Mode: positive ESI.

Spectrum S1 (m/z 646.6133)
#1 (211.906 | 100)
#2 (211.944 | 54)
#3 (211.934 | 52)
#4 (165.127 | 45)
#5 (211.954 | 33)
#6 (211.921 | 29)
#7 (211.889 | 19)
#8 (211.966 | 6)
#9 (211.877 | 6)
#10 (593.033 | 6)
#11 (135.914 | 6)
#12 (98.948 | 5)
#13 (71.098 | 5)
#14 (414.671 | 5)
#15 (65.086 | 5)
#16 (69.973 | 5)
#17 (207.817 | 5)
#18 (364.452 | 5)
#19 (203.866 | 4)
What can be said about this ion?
Likely inorganic or metal-containing ion. Eluted at 15.8 min.

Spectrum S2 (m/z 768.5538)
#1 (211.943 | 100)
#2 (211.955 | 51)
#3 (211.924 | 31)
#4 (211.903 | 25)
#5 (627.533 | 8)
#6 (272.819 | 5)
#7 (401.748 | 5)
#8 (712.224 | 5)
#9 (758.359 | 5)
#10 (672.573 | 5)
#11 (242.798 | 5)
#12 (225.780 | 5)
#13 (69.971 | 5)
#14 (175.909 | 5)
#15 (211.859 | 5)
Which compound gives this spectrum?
Tentative composition C43H79NO8P+. Much of the strong signal is not assigned to this ion. Eluted at 16.9 min.

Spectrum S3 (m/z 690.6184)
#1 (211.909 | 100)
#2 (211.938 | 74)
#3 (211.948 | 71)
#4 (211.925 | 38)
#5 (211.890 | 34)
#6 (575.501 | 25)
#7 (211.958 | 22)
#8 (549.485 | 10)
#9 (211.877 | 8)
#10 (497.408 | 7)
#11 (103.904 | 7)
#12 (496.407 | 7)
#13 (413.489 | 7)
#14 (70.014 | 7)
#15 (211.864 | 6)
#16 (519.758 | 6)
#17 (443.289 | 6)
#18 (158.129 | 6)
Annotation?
Likely inorganic or metal-containing ion. Eluted at 16.5 min.

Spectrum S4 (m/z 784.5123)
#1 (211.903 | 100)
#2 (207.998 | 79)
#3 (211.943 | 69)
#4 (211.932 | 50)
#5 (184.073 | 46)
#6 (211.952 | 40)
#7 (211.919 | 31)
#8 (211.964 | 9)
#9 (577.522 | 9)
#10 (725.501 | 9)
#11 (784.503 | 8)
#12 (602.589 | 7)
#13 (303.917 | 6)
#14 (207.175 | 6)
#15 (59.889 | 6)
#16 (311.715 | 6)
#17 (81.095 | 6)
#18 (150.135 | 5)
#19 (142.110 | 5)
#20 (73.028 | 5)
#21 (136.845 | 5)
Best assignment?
Tentative composition C42H75NO10P+. Much of the strong signal is not assigned to this ion. Eluted at 15.8 min.

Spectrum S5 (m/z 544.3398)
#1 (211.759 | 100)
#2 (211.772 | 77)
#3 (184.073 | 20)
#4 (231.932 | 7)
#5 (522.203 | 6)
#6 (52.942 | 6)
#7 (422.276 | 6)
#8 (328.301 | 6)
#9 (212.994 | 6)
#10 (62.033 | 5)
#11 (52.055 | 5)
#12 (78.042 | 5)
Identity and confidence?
Tentative composition C28H51NO7P+. Much of the strong signal is not assigned to this ion. Eluted at 15.8 min.

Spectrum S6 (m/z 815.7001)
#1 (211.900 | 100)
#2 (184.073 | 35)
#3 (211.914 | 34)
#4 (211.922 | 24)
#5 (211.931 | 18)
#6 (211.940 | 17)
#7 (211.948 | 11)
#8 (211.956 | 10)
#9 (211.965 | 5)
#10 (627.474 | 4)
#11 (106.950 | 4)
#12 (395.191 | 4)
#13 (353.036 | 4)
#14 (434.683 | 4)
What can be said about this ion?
Ion formula C47H96N2O6P+; adduct and structure open. Much of the strong signal is not assigned to this ion. Eluted at 16.1 min.

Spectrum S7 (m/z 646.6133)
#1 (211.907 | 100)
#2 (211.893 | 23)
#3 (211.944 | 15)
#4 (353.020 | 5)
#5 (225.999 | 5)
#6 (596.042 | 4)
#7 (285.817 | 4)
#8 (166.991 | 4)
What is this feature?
Likely inorganic or metal-containing ion. Eluted at 15.4 min.

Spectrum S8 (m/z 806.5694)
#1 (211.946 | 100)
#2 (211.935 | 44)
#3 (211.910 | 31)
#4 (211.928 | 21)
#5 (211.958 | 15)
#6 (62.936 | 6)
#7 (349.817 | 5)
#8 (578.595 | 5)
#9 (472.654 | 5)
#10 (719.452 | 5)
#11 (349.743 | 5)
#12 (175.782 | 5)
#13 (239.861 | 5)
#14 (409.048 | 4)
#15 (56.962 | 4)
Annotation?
Tentative composition C46H81NO8P+. A better scan would help confirm this. Much of the strong signal is not assigned to this ion. Eluted at 17.0 min.

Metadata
Source: Saccharomyces cerevisiae
MS platform: Q Exactive
Sample metadata: material: yeast lipid extract spiked with target lipid standards; method: LC-MS PRM, Q Exactive HF, C18 reverse phase
Project: MetaboLights MTBLS1376 - GNPS LipidCreator workbench to probe the lipidomic landscape - Targeted lipidomics analysis of S. cerevisiae to determine true and false identification
